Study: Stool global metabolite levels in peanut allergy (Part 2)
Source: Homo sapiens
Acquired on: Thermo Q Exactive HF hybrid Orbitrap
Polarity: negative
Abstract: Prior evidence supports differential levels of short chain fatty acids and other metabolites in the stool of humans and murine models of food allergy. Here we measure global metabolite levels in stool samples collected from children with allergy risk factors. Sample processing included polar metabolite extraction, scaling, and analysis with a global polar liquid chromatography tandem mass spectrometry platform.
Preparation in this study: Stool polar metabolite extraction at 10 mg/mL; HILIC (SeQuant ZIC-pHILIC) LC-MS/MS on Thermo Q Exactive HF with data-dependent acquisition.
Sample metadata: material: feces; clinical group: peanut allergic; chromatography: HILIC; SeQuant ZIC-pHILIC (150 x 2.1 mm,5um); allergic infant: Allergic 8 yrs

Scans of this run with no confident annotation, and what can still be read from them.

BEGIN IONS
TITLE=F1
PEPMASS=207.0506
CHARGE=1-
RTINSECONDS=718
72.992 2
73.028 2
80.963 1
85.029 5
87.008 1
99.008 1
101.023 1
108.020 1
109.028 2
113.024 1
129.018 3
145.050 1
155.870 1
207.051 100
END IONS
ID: The ion is C7H11O7-. Another ion of the same compound would help confirm this.

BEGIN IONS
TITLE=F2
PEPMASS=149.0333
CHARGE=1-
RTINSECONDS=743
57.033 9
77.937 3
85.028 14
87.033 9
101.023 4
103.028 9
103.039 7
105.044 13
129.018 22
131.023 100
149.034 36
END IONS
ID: Neutral losses: H2O to 131.023, CO2 to 105.044. No formula scored well. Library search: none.

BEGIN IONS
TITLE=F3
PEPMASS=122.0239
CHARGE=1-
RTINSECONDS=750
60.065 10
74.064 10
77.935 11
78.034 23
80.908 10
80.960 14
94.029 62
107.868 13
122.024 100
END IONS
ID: Neutral losses: CO to 94.029, CO2 to 78.034. No formula scored well. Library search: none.

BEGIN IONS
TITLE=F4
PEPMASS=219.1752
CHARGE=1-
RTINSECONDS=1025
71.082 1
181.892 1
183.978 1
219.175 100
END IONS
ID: Ion formula probably C15H23O-.

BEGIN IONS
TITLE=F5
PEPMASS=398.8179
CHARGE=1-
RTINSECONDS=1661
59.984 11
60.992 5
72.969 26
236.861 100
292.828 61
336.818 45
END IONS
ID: Likely inorganic or metal-containing ion. Confidence 0.80.

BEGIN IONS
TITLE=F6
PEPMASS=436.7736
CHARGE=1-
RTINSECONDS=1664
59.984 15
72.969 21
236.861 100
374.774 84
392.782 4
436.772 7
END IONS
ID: Likely inorganic or metal-containing ion. Confidence 0.80.

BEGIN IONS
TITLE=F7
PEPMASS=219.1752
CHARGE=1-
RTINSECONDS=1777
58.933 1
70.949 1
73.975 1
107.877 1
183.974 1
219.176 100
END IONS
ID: Ion formula probably C15H23O-.
